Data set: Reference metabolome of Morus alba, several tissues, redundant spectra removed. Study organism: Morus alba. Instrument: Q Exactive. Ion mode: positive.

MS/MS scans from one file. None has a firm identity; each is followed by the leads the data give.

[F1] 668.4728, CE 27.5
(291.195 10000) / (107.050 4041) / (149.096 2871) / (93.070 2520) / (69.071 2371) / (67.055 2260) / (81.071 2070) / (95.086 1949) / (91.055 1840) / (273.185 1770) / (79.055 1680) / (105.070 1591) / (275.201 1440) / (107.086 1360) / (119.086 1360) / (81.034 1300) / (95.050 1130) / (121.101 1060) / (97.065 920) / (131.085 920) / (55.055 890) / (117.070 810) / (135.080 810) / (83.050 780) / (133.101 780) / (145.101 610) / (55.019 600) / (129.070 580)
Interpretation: Tentative formulas, best first: C37H66NO9+ 0.74. If C37H66NO9+: assigned ions: 291.195 C18H27O3+, 275.201 C18H27O2+, 273.185 C18H25O2+, 149.096 C10H13O+, 145.101 C11H13+, 135.080 C9H11O+, 133.101 C10H13+, 131.085 C10H11+, 129.070 C10H9+, 121.101 C9H13+, 119.086 C9H11+, 117.070 C9H9+, 107.086 C8H11+, 107.050 C7H7O+, 105.070 C8H9+, 97.065 C6H9O+, 95.086 C7H11+, 95.050 C6H7O+, 93.070 C7H9+, 91.055 C7H7+, 83.050 C5H7O+, 81.071 C6H9+, 81.034 C5H5O+, 79.055 C6H7+, 69.071 C5H9+, 67.055 C5H7+, 55.055 C4H7+, 55.019 C3H3O+.

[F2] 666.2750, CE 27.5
(163.075 10000) = C10H11O2+ / (181.086 9331) = C10H13O3+ / (105.070 1060) = C8H9+ / (189.091 720) = C12H13O2+ / (383.185 590) = C23H27O5+ / (429.139 500) = C19H25O11+ / (365.175 460) = C23H25O4+ / (79.055 300) / (103.055 300) / (203.106 220) / (207.102 200)
Interpretation: Ion formula probably C32H44NO14+.

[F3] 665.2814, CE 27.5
(524.203 10000) = C27H30N3O8+ loss of C7H11NO2 / (446.171 1470) = C25H24N3O5+ / (464.182 940) = C25H26N3O6+ / (249.102 930) = C16H13N2O+ / (665.283 920) = precursor / (319.129 910) = C16H19N2O5+ / (506.192 900) = C27H28N3O7+ loss of C7H13NO3 / (474.167 830) = C26H24N3O6+ loss of C8H17NO4 / (251.118 810) = C16H15N2O+ / (259.108 810) = C14H15N2O3+ / (492.177 810) = C26H26N3O7+ loss of C8H15NO3 / (400.166 740) = C24H22N3O3+ / (633.254 740) / (587.250 720) = C32H35N4O7+ loss of C2H6O3 / (615.244 630) = C33H35N4O8+ loss of CH6O2 / (263.118 620) = C17H15N2O+ / (301.117 600) / (369.146 500) / (525.206 500) / (309.123 490) = C18H17N2O3+ / (250.111 450) / (508.209 450) = C27H30N3O7+ loss of C7H11NO3 / (447.180 410) / (283.106 340) / (356.142 340) / (428.162 340) / (448.187 340) / (330.125 330)
Interpretation: C34H41N4O10+; most likely C34H40N4O10 as [M+H]+. No structure assigned.

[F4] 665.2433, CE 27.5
(203.070 10000) = C12H11O3+ / (323.128 7271) = C20H19O4+ / (485.181 1700) = C26H29O9+ loss of C6H12O6 / (259.108 1200) / (319.129 1180) / (161.023 970) = C9H5O3+ / (301.118 850) / (147.044 670) = C9H7O2+ / (615.242 660) / (167.071 640) = C9H11O3+ / (167.034 520) = C8H7O4+ / (476.180 450) / (147.080 380) / (507.191 360) / (185.060 350) / (189.090 340) / (154.050 330) / (218.081 330) / (161.060 320) / (250.107 270) / (506.189 270) / (163.039 260) / (417.154 260) / (474.162 250) / (337.144 240) / (385.141 240) / (524.204 240) / (140.071 230)
Interpretation: Ion formula probably C32H41O15+.

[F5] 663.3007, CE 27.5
(310.120 10000) = C19H18O4+• / (205.086 9561) = C12H13O3+ / (167.034 9541) = C8H7O4+ / (255.065 9082) = C15H11O4+ / (254.057 6011) = C15H10O4+• / (291.196 4529) = C18H27O3+ / (415.080 4390) / (67.055 3359) = C5H7+ / (161.060 3259) = C10H9O2+ / (79.055 3069) = C6H7+ / (93.070 3010) = C7H9+ / (69.071 2749) = C5H9+ / (107.049 2681) = C7H7O+ / (105.070 2639) = C8H9+ / (95.086 2590) = C7H11+ / (91.055 2400) = C7H7+ / (163.039 2380) = C9H7O3+ / (309.113 2380) = C19H17O4+ / (149.096 2321) = C10H13O+ / (226.062 2090) = C14H10O3+• / (81.071 2050) = C6H9+ / (429.096 2040) / (149.023 1980) = C8H5O3+ / (81.034 1830) = C5H5O+ / (137.060 1780) = C8H9O2+ / (55.055 1710) = C4H7+ / (179.071 1710) = C10H11O3+ / (131.086 1570) = C10H11+
Interpretation: Ion formula probably C34H47O13+.

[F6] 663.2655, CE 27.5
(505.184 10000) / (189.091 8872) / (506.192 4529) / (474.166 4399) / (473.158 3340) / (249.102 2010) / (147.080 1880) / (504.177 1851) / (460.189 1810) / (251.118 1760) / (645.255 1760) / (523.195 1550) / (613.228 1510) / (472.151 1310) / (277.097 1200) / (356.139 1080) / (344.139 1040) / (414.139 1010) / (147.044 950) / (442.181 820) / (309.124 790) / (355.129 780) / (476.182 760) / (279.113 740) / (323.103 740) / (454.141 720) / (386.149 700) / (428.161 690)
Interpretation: Tentative formulas, best first: C34H39N4O10+ 0.22. Mass differences fit H2O to 645.255.

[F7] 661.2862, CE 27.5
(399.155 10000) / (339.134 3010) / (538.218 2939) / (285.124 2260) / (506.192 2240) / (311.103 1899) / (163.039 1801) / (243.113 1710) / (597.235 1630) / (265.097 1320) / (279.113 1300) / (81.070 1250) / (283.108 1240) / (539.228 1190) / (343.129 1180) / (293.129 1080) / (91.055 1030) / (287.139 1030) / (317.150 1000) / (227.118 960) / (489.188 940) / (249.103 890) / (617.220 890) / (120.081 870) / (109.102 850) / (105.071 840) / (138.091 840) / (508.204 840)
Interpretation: Tentative formulas, best first: C35H41N4O9+ 0.10. Fragments with one fitting formula: 138.091 C8H12NO+, 120.081 C8H10N+, 109.102 C8H13+, 91.055 C7H7+, 81.070 C6H9+.

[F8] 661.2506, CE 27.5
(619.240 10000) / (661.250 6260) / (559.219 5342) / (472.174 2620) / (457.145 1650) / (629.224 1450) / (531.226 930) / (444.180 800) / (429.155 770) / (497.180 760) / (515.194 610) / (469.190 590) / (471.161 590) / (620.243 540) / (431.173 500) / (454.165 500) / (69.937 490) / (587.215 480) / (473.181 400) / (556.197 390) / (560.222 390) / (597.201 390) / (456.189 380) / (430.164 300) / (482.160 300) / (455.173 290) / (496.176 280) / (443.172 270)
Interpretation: Tentative formulas, best first: C34H37N4O10+ 0.09. Mass differences fit CH4O to 629.224, C2H2O to 619.240.

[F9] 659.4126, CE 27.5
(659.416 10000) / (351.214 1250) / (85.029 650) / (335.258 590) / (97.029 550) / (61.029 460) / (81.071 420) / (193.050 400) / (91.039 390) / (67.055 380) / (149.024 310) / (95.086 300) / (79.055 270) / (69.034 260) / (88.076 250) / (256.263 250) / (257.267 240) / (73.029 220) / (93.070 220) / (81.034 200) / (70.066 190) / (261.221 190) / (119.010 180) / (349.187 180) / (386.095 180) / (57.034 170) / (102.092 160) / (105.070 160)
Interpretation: Fragments with one fitting formula: 105.070 C8H9+, 102.092 C5H12NO+, 97.029 C5H5O2+, 93.070 C7H9+, 91.039 C3H7O3+, 88.076 C4H10NO+, 85.029 C4H5O2+, 73.029 C3H5O2+.

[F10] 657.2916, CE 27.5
(625.266 10000) = C35H37N4O7+ loss of CH4O / (613.302 7949) = C35H41N4O6+ loss of CO2 / (597.272 6748) = C34H37N4O6+ loss of C2H4O2 / (581.275 3630) / (537.246 2991) = C29H35N3O7+• / (423.219 2849) / (511.271 2800) / (508.248 2290) = C33H34NO4+ loss of C3H7N3O4 / (495.240 2111) = C30H31N4O3+ loss of C6H10O5 / (538.256 1810) = C29H36N3O7+ loss of C7H5NO / (598.273 1780) / (510.262 1770) / (509.252 1639) = C28H35N3O6+• / (479.240 1541) = C24H35N2O8+ loss of C12H6N2 / (553.277 1530) / (435.216 1510) = C27H31O5+ / (521.256 1331) / (496.243 1250) / (409.202 1150) / (493.223 1140) / (461.236 1130) / (421.199 1110) = C24H27N3O4+• / (465.227 1080) = C28H33O6+ loss of C8H8N4O2 / (477.228 1040) / (583.259 970) / (437.237 910) / (405.207 880) / (481.221 860)
Interpretation: C36H41N4O8+; most likely C36H40N4O8 as [M+H]+. No structure assigned. Class: Tetrapyrroles and derivatives.

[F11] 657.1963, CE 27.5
(163.039 10000) = C9H7O3+ / (281.081 4380) = C17H13O4+ / (299.091 1331) = C17H15O5+ / (181.050 1180) = C9H9O4+ / (501.154 570) = C29H25O8+ loss of C7H8O4 / (203.070 470) = C12H11O3+ / (325.071 370) / (495.255 330) / (69.034 310) / (79.055 300) / (164.042 300) / (409.130 280) / (463.102 250) / (383.111 240) / (192.042 230) / (229.086 230) / (282.085 230) / (107.050 200) / (317.104 200)
Interpretation: Ion formula probably C36H33O12+.

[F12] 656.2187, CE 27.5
(150.091 10000) = C9H12NO+ / (494.165 8149) = C23H28NO11+ loss of C6H10O5 / (178.086 7031) = C10H12NO2+ / (137.023 1479) = C7H5O3+ / (340.139 1290) = C16H22NO7+ / (656.215 1130) = precursor / (196.096 900) = C10H14NO3+ / (122.060 780) = C7H8NO+ / (163.039 560) = C9H7O3+ / (422.059 540) / (495.168 410) / (85.029 400) = C4H5O2+ / (476.155 310) / (421.054 300) / (81.034 290) / (322.129 230) / (123.068 220) / (127.039 220)
Interpretation: Ion formula probably C29H38NO16+.

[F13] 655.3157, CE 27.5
(599.253 10000) = C29H45O9P2+ loss of C4H8 / (83.050 8462) = C5H7O+ / (543.191 6538) = C25H37O9P2+ loss of C8H16 / (181.026 6440) = C5H10O5P+ / (175.016 4290) = C6H8O4P+ / (313.120 4041) = C15H22O5P+ / (655.313 3420) = precursor / (369.182 2800) = C19H30O5P+ / (227.047 2209) = C10H12O4P+ / (57.071 1910) = C4H9+ / (55.055 1510) = C4H7+ / (129.070 1180) = C10H9+ / (147.117 950) = C11H15+ / (487.128 790) = C21H29O9P2+ loss of C12H24 / (147.080 750) = C10H11O+ / (283.108 720) / (257.057 640) = C11H14O5P+ / (91.055 530) = C7H7+ / (128.063 510) / (151.016 480) = C4H8O4P+ / (95.050 450) = C6H7O+ / (347.220 450) / (98.985 420) = H4O4P+ / (199.037 410) = C5H12O6P+ / (141.070 400) = C11H9+ / (119.086 380) / (159.081 360) / (600.253 360)
Interpretation: Ion formula probably C33H53O9P2+.
Structure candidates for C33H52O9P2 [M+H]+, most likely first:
CC(C)(C)c1ccc(OP(=O)(O)OCC2(CO)COP(=O)(Oc3ccc(C(C)(C)C)cc3C(C)(C)C)OC2)c(C(C)(C)C)c1 (in silico) 13%
something else 87%

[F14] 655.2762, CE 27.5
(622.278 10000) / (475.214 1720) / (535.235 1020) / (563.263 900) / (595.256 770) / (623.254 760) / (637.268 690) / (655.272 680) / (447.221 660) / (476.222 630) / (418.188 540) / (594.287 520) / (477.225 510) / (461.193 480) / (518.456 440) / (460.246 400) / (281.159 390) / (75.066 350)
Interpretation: Tentative formulas, best first: C33H40FN4O9+ 0.77; C36H39N4O8+ 0.23. The first would be C33H39FN4O9 as [M+H]+. If C33H40FN4O9+: main product ions: 637.268 C33H38FN4O8+, 623.254 C32H36FN4O8+, 622.278 C33H40N3O9+, 595.256 C31H36FN4O7+, 476.222 C32H30NO3+, 447.221 C26H28FN4O2+. Mass differences fit C6H12O6 to 475.214.

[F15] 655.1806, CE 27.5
(161.023 10000) = C9H5O3+ / (203.070 3479) = C12H11O3+ / (179.034 3401) = C9H7O4+ / (517.149 3210) = C29H25O9+ loss of C7H6O3 / (167.034 1780) = C8H7O4+ / (297.075 1680) = C17H13O5+ / (177.018 1660) = C9H5O4+ / (192.041 1080) = C10H8O4+• / (229.086 920) = C14H13O3+ / (295.060 880) = C17H11O5+ / (205.049 650) = C11H9O4+ / (91.055 540) = C7H7+ / (123.045 540) = C7H7O2+ / (163.039 460) = C9H7O3+ / (341.067 460) = C18H13O7+ / (499.138 450) / (151.039 410) = C8H7O3+ / (149.023 390) / (105.034 380) / (175.075 380) / (79.055 320) / (147.080 310) / (313.070 300) / (119.086 290) / (133.028 280) / (267.064 280) / (107.049 260) / (227.071 260)
Interpretation: C36H31O12+; most likely C36H30O12 as [M+H]+. No structure assigned.

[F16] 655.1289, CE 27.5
(421.055 10000) = C22H13O9+ / (393.060 2991) = C21H13O8+ / (463.066 2581) = C24H15O10+ loss of C7H12O6 / (474.306 1420) / (137.024 1210) = C7H5O3+ / (203.034 1100) = C11H7O4+ / (419.076 840) = C23H15O8+ / (445.055 700) = C24H13O9+ / (70.066 630) / (243.029 600) = C13H7O5+ / (252.232 530) / (475.310 520) / (85.029 450) = C4H5O2+ / (276.232 440) / (250.253 400) / (81.071 380) / (95.086 380) / (492.319 370) / (67.055 360) / (69.034 340) / (215.034 340) / (294.243 320) / (389.066 300) / (81.034 270) / (289.034 270) / (207.028 260) / (365.066 260) / (481.075 250)
Interpretation: C31H27O16+; most likely C31H26O16 as [M+H]+. No structure assigned.

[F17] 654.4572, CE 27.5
(291.195 10000) = C18H27O3+ / (107.050 3459) = C7H7O+ / (149.096 1870) = C10H13O+ / (93.070 1670) = C7H9+ / (81.071 1570) = C6H9+ / (273.185 1510) = C18H25O2+ / (69.071 1470) = C5H9+ / (91.055 1420) = C7H7+ / (67.055 1379) = C5H7+ / (95.086 1360) = C7H11+ / (79.055 1210) = C6H7+ / (81.034 1000) = C5H5O+ / (107.086 970) = C8H11+ / (105.070 960) = C8H9+ / (135.080 920) = C9H11O+ / (131.086 910) = C10H11+ / (119.086 850) = C9H11+ / (309.207 770) = C18H29O4+ / (55.055 740) = C4H7+ / (275.201 730) = C18H27O2+ / (83.050 720) = C5H7O+ / (121.101 720) = C9H13+ / (95.050 670) = C6H7O+ / (145.101 670) = C11H13+ / (97.066 600) = C6H9O+ / (55.019 590) = C3H3O+ / (133.101 570) = C10H13+ / (330.301 530) = C19H40NO3+
Interpretation: C36H64NO9+; most likely C36H60O9 as [M+NH4]+. No structure assigned.

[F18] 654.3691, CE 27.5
(654.369 10000) = precursor / (330.264 5630) = C18H36NO4+ / (85.029 3469) = C4H5O2+ / (250.253 3010) = C17H32N+ / (167.070 2859) = C9H11O3+ / (312.253 2629) = C18H34NO3+ / (268.263 1851) = C17H34NO+ / (69.034 1400) = C4H5O+ / (252.232 1370) = C16H30NO+ / (341.139 1250) = C20H21O5+ / (97.029 1190) = C5H5O2+ / (474.307 1180) = C24H44NO8+ loss of C6H12O6 / (81.071 1040) = C6H9+ / (127.039 1030) = C6H7O3+ / (492.318 870) = C24H46NO9+ loss of C6H10O5 / (67.055 790) = C5H7+ / (70.066 770) = C4H8N+ / (81.034 760) = C5H5O+ / (95.086 750) = C7H11+ / (294.243 700) = C18H32NO2+ / (276.232 660) = C18H30NO+ / (109.029 650) = C6H5O2+ / (175.075 630) = C11H11O2+ / (187.075 580) = C12H11O2+ / (79.055 470) = C6H7+ / (353.139 460) = C21H21O5+ / (456.296 450) = C24H42NO7+ loss of C6H14O7 / (84.081 430) = C5H10N+
Interpretation: C30H56NO14+; most likely C30H55NO14 as [M+H]+. No structure assigned. Class: Fatty Acyls.

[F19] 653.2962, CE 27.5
(653.297 10000) = precursor / (503.244 7100) / (579.260 5571) = C34H35N4O5+ loss of C3H6O2 / (535.270 5459) / (465.229 5430) / (594.284 4041) / (621.271 3521) = C36H37N4O6+ loss of CH4O / (405.207 1639) / (406.215 1429) / (421.238 1350) / (391.191 1070) = C25H27O4+ / (488.220 1040) / (420.228 1000) = C25H30N3O3+ / (479.245 980) / (450.202 740) = C25H28N3O5+ / (473.194 740) = C27H27N3O5+• / (551.264 700) / (480.249 690) = C27H34N3O5+ loss of C10H7NO2 / (492.211 590) / (433.199 580) / (392.200 520) / (419.224 500) = C28H27N4+ / (504.242 450) / (561.261 420) = C32H37N2O7+ loss of C5H4N2 / (449.196 390) = C27H29O6+ / (434.244 370) = C26H32N3O3+ / (475.249 370) / (533.255 370)
Interpretation: C37H41N4O7+; most likely C37H40N4O7 as [M+H]+. No structure assigned.
